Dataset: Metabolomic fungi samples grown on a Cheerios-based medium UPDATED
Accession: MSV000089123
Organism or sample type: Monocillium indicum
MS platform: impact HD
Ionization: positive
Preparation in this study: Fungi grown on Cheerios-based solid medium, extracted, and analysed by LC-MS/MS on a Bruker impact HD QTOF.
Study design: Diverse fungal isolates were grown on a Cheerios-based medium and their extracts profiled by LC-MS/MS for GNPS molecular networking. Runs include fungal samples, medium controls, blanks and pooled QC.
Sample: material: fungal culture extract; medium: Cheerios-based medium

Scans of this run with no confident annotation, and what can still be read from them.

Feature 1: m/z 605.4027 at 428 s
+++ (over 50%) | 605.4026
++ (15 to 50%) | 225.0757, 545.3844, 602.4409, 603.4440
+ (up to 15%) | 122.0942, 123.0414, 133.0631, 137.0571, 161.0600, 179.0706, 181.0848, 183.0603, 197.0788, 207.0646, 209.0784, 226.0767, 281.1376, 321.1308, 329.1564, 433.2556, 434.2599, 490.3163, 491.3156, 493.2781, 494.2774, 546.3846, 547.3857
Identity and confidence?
Tentative composition C33H58NaO8+.
Peak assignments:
605.4026 C33H58NaO8+ precursor
546.3846 C31H55NaO6+•
545.3844 C33H53O6+ (loss of H5NaO2)
493.2781 C25H42NaO8+
433.2556 C23H38NaO6+
281.1376 C15H21O5+
225.0757 C11H13O5+
207.0646 C11H11O4+
197.0788 C8H14NaO4+
179.0706 C10H11O3+

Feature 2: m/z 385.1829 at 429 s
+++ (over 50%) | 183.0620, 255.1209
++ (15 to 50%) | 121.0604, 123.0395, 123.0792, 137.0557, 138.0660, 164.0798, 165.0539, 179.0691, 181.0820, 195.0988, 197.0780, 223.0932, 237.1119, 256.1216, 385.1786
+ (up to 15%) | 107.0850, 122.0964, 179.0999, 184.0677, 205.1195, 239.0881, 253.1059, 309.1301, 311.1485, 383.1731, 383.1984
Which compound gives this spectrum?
Precursor loses C6H12O6 to 205.1195. Small ions: 122.0964 C8H12N+, 107.0850 C8H11+. Formula: undetermined. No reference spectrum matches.

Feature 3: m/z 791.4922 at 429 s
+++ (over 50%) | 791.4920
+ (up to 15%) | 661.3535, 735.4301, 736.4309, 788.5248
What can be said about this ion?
Tentative composition C42H72NaO12+. This scan alone may not settle the call.
Peak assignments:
791.4920 C42H72NaO12+ precursor
735.4301 C38H64NaO12+ (loss of C4H8)
661.3535 C34H54NaO11+

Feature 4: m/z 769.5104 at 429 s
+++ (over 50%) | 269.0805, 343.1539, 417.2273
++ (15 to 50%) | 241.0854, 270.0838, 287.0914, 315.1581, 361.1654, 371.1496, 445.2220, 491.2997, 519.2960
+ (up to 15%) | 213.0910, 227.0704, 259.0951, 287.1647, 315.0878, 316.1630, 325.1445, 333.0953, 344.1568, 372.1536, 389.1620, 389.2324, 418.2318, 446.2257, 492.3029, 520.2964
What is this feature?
Tentative composition C42H73O12+. Another ion of the same compound would help confirm this.
Peak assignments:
491.2997 C28H43O7+
417.2273 C24H33O6+
389.2324 C23H33O5+
389.1620 C14H29O12+
371.1496 C21H23O6+
343.1539 C20H23O5+
333.0953 C17H17O7+
315.1581 C19H23O4+
287.1647 C18H23O3+
287.0914 C16H15O5+
269.0805 C16H13O4+
259.0951 C15H15O4+
241.0854 C15H13O3+
227.0704 C14H11O3+
213.0910 C14H13O2+

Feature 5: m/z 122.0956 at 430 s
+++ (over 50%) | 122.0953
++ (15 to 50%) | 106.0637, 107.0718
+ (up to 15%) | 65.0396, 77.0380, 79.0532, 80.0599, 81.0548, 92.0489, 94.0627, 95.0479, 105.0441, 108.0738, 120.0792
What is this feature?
Likely formula C8H11N ([M+H]+, ion C8H12N+).
Candidates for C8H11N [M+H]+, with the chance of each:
2,4,6-Trimethylpyridine, Cc1cc(C)nc(C)c1 (21%)
3,5-Xylidine, Cc1cc(C)cc(N)c1 (4%)
2,3-Xylidine, Cc1cccc(N)c1C (3%)
2,4-Dimethylaniline, Cc1ccc(N)c(C)c1 (3%)
something else (69%)
Peak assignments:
122.0953 C8H12N+ precursor
107.0718 C7H9N+•
106.0637 C7H8N+ (loss of CH4)
92.0489 C6H6N+ (loss of C2H6)
79.0532 C6H7+ (loss of C2H5N)
77.0380 C6H5+ (loss of C2H7N)

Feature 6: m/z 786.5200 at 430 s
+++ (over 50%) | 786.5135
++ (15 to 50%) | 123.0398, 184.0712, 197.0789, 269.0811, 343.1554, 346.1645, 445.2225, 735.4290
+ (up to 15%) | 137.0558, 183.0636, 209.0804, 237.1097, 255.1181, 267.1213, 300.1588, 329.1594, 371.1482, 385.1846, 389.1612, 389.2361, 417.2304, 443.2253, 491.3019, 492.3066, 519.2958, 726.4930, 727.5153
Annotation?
Precursor loses C2H4O2 to 726.4930. Formula: undetermined. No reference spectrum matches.

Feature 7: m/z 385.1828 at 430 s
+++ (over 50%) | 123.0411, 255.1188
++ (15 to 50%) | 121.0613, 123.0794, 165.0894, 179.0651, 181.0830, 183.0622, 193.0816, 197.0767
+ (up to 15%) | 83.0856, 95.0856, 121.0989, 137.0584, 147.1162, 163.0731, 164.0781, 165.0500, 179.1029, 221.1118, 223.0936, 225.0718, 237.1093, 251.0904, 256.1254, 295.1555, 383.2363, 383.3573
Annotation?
Tentative composition C17H30NaO8+.
Peak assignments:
255.1188 C11H20NaO5+
237.1093 C11H18NaO4+
225.0718 C9H14NaO5+
223.0936 C10H16NaO4+
197.0767 C8H14NaO4+
193.0816 C9H14NaO3+
183.0622 C7H12NaO4+
179.1029 C9H16NaO2+
165.0894 C10H13O2+
163.0731 C8H12NaO2+
147.1162 C11H15+
121.0613 C6H10NaO+
95.0856 C7H11+
83.0856 C6H11+

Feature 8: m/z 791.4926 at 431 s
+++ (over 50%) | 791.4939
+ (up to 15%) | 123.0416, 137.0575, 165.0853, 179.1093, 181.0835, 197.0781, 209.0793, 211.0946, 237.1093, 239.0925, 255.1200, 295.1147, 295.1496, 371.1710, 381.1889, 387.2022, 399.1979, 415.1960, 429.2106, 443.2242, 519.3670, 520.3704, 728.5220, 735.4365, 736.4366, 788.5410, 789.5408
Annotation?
Tentative composition C42H72NaO12+. This scan alone may not settle the call.
Peak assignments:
791.4939 C42H72NaO12+ precursor
736.4366 C38H65NaO12+•
519.3670 C31H51O6+
429.2106 C21H33O9+
415.1960 C20H31O9+
295.1496 C14H24NaO5+
255.1200 C11H20NaO5+
237.1093 C11H18NaO4+
211.0946 C11H15O4+
197.0781 C8H14NaO4+

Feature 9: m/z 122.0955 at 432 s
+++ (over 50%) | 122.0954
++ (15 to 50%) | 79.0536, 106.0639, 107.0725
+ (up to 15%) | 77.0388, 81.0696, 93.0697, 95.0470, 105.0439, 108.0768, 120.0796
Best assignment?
Likely formula C8H11N ([M+H]+, ion C8H12N+).
Candidates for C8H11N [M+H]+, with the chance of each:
2,4,6-Trimethylpyridine, Cc1cc(C)nc(C)c1 (21%)
3,5-Xylidine, Cc1cc(C)cc(N)c1 (4%)
2,3-Xylidine, Cc1cccc(N)c1C (3%)
2,4-Dimethylaniline, Cc1ccc(N)c(C)c1 (3%)
something else (69%)
Peak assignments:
122.0954 C8H12N+ precursor
107.0725 C7H9N+•
106.0639 C7H8N+ (loss of CH4)
93.0697 C7H9+ (loss of CH3N)
81.0696 C6H9+ (loss of C2H3N)
79.0536 C6H7+ (loss of C2H5N)
77.0388 C6H5+ (loss of C2H7N)

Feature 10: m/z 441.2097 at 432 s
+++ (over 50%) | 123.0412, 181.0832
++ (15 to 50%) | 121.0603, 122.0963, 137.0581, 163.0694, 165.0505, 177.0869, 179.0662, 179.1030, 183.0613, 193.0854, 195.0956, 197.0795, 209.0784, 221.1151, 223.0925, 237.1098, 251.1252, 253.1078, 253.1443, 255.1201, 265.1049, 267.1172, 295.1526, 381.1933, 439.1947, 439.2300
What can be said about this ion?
Likely formula C20H34O9 ([M+Na]+, ion C20H34NaO9+). This scan alone may not settle the call.
Peak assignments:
295.1526 C16H23O5+
265.1049 C12H18NaO5+
223.0925 C10H16NaO4+
197.0795 C10H13O4+
193.0854 C11H13O3+
183.0613 C7H12NaO4+
179.1030 C9H16NaO2+
179.0662 C8H12NaO3+
177.0869 C9H14NaO2+

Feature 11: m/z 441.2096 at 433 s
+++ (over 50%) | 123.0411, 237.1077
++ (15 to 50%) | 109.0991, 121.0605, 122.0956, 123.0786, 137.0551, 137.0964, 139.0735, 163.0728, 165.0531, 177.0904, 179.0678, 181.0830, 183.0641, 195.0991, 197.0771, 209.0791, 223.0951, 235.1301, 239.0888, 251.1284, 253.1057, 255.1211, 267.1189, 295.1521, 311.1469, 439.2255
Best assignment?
Likely formula C20H34O9 ([M+Na]+, ion C20H34NaO9+). This scan alone may not settle the call.
Peak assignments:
267.1189 C12H20NaO5+
255.1211 C13H19O5+
253.1057 C13H17O5+
239.0888 C10H16NaO5+
237.1077 C11H18NaO4+
235.1301 C12H20NaO3+
223.0951 C12H15O4+
197.0771 C8H14NaO4+
195.0991 C9H16NaO3+
183.0641 C9H11O4+
179.0678 C8H12NaO3+
177.0904 C11H13O2+
165.0531 C9H9O3+
163.0728 C8H12NaO2+
137.0964 C9H13O+

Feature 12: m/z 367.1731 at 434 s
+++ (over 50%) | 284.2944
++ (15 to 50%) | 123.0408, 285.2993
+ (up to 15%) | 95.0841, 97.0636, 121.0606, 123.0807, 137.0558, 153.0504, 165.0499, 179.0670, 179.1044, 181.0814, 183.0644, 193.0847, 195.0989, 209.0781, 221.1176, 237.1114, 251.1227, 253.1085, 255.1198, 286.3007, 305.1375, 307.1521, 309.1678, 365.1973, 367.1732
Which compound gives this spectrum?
Tentative composition C17H28NaO7+. This spectrum alone may not be enough to confirm it. Much of the strong signal is not assigned to this ion.

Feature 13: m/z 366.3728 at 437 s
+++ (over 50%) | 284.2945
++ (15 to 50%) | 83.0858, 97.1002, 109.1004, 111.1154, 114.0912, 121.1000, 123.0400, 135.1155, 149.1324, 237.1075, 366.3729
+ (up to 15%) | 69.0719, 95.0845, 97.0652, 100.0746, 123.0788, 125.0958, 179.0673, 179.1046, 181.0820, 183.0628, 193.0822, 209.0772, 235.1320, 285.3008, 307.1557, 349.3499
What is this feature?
Likely formula C24H47NO ([M+H]+, ion C24H48NO+).
Peak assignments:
366.3729 C24H48NO+ precursor
284.2945 C18H38NO+ (loss of C6H10)
149.1324 C11H17+
135.1155 C10H15+
125.0958 C8H13O+
121.1000 C9H13+
114.0912 C6H12NO+
111.1154 C8H15+
109.1004 C8H13+
100.0746 C5H10NO+
97.1002 C7H13+
97.0652 C6H9O+
95.0845 C7H11+
83.0858 C6H11+

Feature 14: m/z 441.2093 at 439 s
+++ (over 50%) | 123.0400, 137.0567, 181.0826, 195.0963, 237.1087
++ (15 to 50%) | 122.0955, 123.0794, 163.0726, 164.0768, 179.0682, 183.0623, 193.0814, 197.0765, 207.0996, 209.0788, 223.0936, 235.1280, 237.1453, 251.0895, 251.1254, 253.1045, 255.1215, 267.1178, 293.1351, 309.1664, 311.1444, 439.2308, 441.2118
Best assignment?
Likely formula C20H34O9 ([M+Na]+, ion C20H34NaO9+). This scan alone may not settle the call.
Peak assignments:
441.2118 C20H34NaO9+ precursor
311.1444 C14H24NaO6+
309.1664 C15H26NaO5+
293.1351 C14H22NaO5+
267.1178 C12H20NaO5+
255.1215 C13H19O5+
237.1453 C12H22NaO3+
237.1087 C11H18NaO4+
223.0936 C10H16NaO4+
197.0765 C8H14NaO4+
183.0623 C7H12NaO4+
179.0682 C8H12NaO3+
163.0726 C8H12NaO2+

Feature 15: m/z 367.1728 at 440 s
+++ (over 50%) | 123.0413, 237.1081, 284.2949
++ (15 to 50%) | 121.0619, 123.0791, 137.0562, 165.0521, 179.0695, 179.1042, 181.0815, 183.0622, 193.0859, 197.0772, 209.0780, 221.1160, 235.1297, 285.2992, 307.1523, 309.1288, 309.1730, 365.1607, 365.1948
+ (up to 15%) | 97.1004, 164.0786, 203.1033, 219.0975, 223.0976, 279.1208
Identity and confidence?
Tentative composition C17H28NaO7+. This spectrum alone may not be enough to confirm it.
Peak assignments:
309.1288 C14H22NaO6+ (loss of C3H6O)
307.1523 C17H23O5+ (loss of H5NaO2)
237.1081 C11H18NaO4+
235.1297 C12H20NaO3+
221.1160 C13H17O3+
219.0975 C11H16NaO3+
203.1033 C11H16NaO2+
197.0772 C8H14NaO4+
193.0859 C11H13O3+
183.0622 C7H12NaO4+
179.1042 C9H16NaO2+
179.0695 C10H11O3+
165.0521 C7H10NaO3+
121.0619 C6H10NaO+
97.1004 C7H13+
